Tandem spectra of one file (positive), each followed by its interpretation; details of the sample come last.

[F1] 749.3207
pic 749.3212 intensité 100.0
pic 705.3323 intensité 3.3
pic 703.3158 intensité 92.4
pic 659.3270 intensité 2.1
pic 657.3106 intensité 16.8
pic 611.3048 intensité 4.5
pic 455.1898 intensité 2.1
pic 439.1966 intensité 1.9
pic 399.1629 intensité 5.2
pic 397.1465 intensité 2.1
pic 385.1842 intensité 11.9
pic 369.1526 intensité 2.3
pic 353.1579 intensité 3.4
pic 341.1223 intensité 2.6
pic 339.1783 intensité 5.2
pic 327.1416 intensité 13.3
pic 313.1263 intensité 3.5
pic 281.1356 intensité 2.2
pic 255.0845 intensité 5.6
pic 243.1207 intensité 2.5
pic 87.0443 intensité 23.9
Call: Mass differences fit CH2O2 to 703.3158. Candidate ion formulas, none certain: C32H54NaO18+, score 0.17; C38H53O13S+, score 0.13. Elutes at 598 s.

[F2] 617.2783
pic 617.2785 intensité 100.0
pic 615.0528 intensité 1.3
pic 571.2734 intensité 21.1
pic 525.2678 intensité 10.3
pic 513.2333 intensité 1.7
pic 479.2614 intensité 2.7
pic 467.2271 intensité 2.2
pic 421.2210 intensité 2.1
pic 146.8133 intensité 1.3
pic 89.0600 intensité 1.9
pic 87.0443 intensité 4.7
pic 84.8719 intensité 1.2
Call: C27H46NaO14+; most likely C27H46O14 as [M+Na]+. No structure assigned. This ion alone may not settle the call. Estimated probability 0.76. Elutes at 576 s.
Fragment ions: 87.0443 = C4H7O2+ | 89.0600 = C4H9O2+ | 421.2210 = C21H34NaO7+ | 479.2614 = C24H40NaO8+ | 571.2734 = C26H44NaO12+ (CH2O2 lost) | 617.2785 = C27H46NaO14+ (precursor)

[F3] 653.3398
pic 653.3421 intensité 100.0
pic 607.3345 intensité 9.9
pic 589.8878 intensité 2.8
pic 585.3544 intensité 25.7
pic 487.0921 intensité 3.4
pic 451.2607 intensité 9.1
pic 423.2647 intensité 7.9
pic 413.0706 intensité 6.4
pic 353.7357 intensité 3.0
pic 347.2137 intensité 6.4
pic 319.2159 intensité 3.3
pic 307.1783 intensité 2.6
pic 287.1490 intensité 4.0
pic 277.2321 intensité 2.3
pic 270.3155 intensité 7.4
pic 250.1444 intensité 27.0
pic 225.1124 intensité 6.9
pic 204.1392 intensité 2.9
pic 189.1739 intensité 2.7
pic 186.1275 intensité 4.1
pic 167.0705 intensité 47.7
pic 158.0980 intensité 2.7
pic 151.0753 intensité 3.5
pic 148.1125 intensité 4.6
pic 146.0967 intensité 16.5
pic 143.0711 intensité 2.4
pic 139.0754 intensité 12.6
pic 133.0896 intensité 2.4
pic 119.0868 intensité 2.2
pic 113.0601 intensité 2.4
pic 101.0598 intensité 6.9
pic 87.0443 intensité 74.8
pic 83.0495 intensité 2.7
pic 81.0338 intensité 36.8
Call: Mass differences fit CH2O2 to 607.3345. Elutes at 596 s.

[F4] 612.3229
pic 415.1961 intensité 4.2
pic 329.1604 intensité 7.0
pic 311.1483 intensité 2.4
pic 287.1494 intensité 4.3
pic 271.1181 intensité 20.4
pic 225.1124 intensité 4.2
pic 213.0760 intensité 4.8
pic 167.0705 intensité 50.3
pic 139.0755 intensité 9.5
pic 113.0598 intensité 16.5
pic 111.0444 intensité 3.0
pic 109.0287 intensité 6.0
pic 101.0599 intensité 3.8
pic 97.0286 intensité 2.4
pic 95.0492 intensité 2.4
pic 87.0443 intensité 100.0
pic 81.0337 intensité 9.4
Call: C27H50NO14+; most likely C27H46O14 as [M+NH4]+. No structure assigned. Estimated probability 0.81. Elutes at 585 s.
Fragment ions: 81.0337 = C5H5O+ | 87.0443 = C4H7O2+ | 109.0287 = C6H5O2+ | 113.0598 = C6H9O2+ | 139.0755 = C8H11O2+ | 167.0705 = C9H11O3+ | 213.0760 = C10H13O5+ | 225.1124 = C12H17O4+ | 271.1181 = C13H19O6+ | 287.1494 = C14H23O6+ | 329.1604 = C16H25O7+

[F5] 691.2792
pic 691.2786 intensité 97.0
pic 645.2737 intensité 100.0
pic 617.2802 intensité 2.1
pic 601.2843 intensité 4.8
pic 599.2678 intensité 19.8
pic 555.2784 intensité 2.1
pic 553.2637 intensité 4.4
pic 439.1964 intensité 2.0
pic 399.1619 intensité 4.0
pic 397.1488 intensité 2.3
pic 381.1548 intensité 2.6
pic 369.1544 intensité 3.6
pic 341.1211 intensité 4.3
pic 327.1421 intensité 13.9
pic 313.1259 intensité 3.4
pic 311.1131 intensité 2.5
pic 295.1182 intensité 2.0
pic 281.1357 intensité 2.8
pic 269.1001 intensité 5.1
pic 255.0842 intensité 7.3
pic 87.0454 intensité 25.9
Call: Mass differences fit CH2O2 to 645.2737. Candidate ion formulas, none certain: C35H47O12S+, score 0.64. The first would be C35H46O12S as [M+H]+. Under C35H47O12S+: peaks explained: 645.2737 C34H45O10S+, 601.2843 C33H45O8S+, 599.2678 C33H43O8S+, 341.1211 C20H21O3S+, 327.1421 C20H23O2S+, 269.1001 C17H17OS+, 255.0842 C16H15OS+. Elutes at 587 s.

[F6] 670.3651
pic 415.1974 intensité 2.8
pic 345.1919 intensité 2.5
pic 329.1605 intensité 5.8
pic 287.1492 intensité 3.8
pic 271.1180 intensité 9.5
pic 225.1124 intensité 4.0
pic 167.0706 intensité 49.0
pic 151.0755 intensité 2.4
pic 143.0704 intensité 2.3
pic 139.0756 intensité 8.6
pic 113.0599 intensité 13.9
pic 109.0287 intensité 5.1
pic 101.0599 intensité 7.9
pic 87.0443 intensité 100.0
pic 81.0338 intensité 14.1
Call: Candidate ion formulas, none certain: C30H56NO15+, score 0.81. The first would be C30H52O15 as [M+NH4]+. Under C30H56NO15+: peaks explained: 329.1605 C16H25O7+, 271.1180 C13H19O6+, 225.1124 C12H17O4+, 167.0706 C9H11O3+, 139.0756 C8H11O2+, 113.0599 C6H9O2+, 109.0287 C6H5O2+, 101.0599 C5H9O2+, 87.0443 C4H7O2+, 81.0338 C5H5O+. Elutes at 598 s.

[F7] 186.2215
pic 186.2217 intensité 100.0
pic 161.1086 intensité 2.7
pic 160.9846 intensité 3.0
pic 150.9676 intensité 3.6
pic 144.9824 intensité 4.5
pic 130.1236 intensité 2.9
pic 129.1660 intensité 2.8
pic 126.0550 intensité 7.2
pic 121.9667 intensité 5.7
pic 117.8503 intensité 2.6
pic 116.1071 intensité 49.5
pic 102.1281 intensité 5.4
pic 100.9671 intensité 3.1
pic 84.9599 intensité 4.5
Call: Tentative composition C12H28N+. Elutes at 592 s.

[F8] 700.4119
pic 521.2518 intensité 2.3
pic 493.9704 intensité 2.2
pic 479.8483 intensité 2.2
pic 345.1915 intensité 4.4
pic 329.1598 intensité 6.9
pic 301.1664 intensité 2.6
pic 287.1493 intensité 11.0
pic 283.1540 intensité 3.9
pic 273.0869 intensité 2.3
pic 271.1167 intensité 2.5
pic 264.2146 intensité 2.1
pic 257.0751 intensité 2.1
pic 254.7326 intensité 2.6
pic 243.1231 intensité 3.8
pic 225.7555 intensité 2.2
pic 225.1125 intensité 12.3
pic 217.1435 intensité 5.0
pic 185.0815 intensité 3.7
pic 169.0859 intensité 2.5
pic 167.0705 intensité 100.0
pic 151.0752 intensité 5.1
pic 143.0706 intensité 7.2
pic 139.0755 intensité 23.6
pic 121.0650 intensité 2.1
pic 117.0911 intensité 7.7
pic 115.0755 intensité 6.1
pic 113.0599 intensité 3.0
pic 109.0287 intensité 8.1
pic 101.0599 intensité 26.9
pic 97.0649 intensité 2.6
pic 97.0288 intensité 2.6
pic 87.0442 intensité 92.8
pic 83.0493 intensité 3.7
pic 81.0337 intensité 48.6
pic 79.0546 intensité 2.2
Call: Candidate ion formulas, none certain: C32H62NO15+, score 0.51. The first would be C32H58O15 as [M+NH4]+. Under C32H62NO15+: main product ions: 345.1915 C17H29O7+, 329.1598 C16H25O7+, 287.1493 C14H23O6+, 225.1125 C12H17O4+, 217.1435 C11H21O4+, 167.0705 C9H11O3+, 151.0752 C9H11O2+, 143.0706 C7H11O3+, 139.0755 C8H11O2+, 117.0911 C6H13O2+, 115.0755 C6H11O2+, 109.0287 C6H5O2+, 101.0599 C5H9O2+, 87.0442 C4H7O2+, 81.0337 C5H5O+. Elutes at 574 s.

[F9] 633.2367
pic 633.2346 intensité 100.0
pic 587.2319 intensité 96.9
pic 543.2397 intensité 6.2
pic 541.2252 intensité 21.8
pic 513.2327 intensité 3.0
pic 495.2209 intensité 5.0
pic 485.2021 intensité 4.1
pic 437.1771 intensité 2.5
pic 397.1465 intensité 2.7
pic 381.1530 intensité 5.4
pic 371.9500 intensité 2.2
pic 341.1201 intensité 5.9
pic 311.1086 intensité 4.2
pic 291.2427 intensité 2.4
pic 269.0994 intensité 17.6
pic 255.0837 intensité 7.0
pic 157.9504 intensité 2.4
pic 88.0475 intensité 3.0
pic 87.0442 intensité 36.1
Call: Mass differences fit CH2O2 to 587.2319. Candidate ion formulas, none certain: C32H41O11S+, score 0.74. The first would be C32H40O11S as [M+H]+. Under C32H41O11S+: fragments: 587.2319 C31H39O9S+, 543.2397 C30H39O7S+, 541.2252 C30H37O7S+, 341.1201 C20H21O3S+, 311.1086 C22H15O2+, 269.0994 C17H17OS+, 255.0837 C16H15OS+, 87.0442 C4H7O2+. Elutes at 571 s.

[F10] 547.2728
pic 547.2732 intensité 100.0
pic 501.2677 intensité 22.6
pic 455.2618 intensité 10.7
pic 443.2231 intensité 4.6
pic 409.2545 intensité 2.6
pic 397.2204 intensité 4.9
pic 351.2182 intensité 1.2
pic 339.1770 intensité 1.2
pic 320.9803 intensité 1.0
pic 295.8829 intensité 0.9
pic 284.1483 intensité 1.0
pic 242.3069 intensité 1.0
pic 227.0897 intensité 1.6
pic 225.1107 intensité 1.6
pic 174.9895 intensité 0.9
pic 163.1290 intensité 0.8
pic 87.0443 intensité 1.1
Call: Tentative composition C24H44NaO12+. Estimated probability 0.68. Elutes at 583 s.
Fragment ions: 87.0443 = C4H7O2+ | 225.1107 = C10H18NaO4+ | 227.0897 = C9H16NaO5+ | 339.1770 = C16H28NaO6+ | 409.2545 = C21H38NaO6+ | 455.2618 = C22H40NaO8+ (C2H4O4 lost) | 501.2677 = C23H42NaO10+ (CH2O2 lost) | 547.2732 = C24H44NaO12+ (precursor)

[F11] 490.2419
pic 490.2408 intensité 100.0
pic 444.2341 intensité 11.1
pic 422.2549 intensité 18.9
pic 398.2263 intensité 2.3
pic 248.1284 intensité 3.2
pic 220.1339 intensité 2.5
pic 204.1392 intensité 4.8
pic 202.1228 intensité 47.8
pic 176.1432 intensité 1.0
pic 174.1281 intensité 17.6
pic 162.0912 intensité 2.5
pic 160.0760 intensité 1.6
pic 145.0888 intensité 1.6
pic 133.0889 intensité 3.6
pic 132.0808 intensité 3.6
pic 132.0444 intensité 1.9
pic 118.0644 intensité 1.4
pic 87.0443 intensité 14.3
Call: Mass differences fit CH2O2 to 444.2341. Candidate ion formulas, none certain: C24H37NNaO8+, score 0.47. Elutes at 583 s.

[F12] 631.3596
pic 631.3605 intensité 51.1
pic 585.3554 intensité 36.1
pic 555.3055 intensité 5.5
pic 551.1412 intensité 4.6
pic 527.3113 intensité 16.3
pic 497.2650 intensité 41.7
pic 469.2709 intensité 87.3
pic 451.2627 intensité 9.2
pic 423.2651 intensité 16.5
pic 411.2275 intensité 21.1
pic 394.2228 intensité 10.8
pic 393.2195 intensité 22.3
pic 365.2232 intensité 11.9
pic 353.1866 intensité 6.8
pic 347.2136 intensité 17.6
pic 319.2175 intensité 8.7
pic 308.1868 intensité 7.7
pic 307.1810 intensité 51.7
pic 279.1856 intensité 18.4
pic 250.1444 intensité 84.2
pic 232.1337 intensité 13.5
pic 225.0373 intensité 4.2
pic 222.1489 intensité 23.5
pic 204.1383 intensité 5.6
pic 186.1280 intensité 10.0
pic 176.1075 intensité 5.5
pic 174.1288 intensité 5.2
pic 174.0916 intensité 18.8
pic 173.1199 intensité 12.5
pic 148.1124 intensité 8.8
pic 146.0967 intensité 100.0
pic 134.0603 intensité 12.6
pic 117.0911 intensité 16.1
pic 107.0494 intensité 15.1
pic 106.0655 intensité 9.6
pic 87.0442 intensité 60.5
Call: Mass differences fit CH2O2 to 585.3554. Candidate ion formulas, none certain: C34H51N2O9+, score 0.56. Under C34H51N2O9+: fragment formulas: 585.3554 C33H49N2O7+, 555.3055 C31H43N2O7+, 527.3113 C30H43N2O6+, 497.2650 C28H37N2O6+, 469.2709 C27H37N2O5+, 451.2627 C32H35O2+, 423.2651 C26H35N2O3+, 411.2275 C24H31N2O4+, 393.2195 C24H29N2O3+, 365.2232 C23H29N2O2+, 353.1866 C21H25N2O3+, 347.2136 C23H27N2O+, 319.2175 C22H27N2+, 307.1810 C20H23N2O+, 279.1856 C19H23N2+, 250.1444 C14H20NO3+, 232.1337 C14H18NO2+, 222.1489 C13H20NO2+, 204.1383 C13H18NO+, 186.1280 C13H16N+, 176.1075 C11H14NO+, 174.1288 C12H16N+, 174.0916 C11H12NO+, 148.1124 C10H14N+, 146.0967 C10H12N+, 134.0603 C8H8NO+, 117.0911 C6H13O2+, 107.0494 C7H7O+, 106.0655 C7H8N+, 87.0442 C4H7O2+. Elutes at 597 s.

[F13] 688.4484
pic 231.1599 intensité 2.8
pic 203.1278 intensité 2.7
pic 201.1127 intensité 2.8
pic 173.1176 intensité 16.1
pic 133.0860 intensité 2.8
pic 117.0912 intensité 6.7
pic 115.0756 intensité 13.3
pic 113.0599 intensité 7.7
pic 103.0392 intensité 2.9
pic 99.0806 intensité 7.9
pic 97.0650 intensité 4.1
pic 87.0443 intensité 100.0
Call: Candidate ion formulas, none certain: C32H66NO14+, score 0.30. Elutes at 589 s.

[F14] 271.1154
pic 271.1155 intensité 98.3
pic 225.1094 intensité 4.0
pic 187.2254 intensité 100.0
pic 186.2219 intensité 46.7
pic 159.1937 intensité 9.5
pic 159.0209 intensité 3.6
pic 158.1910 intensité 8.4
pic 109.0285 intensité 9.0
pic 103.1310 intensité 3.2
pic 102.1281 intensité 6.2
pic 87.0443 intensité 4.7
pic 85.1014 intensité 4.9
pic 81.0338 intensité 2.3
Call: No confident match or formula. Elutes at 580 s.

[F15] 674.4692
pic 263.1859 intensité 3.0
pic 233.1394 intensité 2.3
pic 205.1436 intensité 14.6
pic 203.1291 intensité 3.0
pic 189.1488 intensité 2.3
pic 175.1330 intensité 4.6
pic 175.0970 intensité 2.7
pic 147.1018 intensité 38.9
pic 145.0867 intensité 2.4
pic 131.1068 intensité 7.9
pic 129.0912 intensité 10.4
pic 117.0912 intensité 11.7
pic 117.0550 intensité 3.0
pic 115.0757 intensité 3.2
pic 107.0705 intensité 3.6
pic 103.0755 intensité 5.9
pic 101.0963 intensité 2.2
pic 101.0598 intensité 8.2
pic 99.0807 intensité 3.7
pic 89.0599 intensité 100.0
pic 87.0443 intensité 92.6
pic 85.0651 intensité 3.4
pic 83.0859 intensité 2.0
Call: Tentative composition C32H68NO13+. Estimated probability 0.51. Elutes at 578 s.
Fragment ions: 87.0443 = C4H7O2+ | 89.0599 = C4H9O2+ | 101.0598 = C5H9O2+ | 103.0755 = C5H11O2+ | 117.0912 = C6H13O2+ | 129.0912 = C7H13O2+ | 131.1068 = C7H15O2+ | 147.1018 = C7H15O3+ | 175.1330 = C9H19O3+ | 205.1436 = C10H21O4+

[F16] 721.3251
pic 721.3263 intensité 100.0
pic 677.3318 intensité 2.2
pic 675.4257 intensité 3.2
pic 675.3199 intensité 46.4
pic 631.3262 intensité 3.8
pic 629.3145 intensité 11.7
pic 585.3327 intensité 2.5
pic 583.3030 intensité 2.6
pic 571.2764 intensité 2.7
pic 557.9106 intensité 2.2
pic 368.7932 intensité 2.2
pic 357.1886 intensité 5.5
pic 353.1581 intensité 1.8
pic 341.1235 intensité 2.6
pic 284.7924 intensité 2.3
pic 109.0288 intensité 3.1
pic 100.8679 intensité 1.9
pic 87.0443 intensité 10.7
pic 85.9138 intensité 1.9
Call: Mass differences fit CH2O2 to 675.3199. Candidate ion formulas, none certain: C41H45N4O8+, score 0.13. Elutes at 562 s.

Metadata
Acquired on: Q Exactive
Study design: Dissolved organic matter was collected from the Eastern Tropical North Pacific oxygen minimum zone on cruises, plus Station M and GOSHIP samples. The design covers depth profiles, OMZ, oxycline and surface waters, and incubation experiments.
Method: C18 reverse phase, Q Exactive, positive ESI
Run type: blank
Study: Lab ETNP 2017 and 2018
Keywords: DOM, marine metabolomes
MassIVE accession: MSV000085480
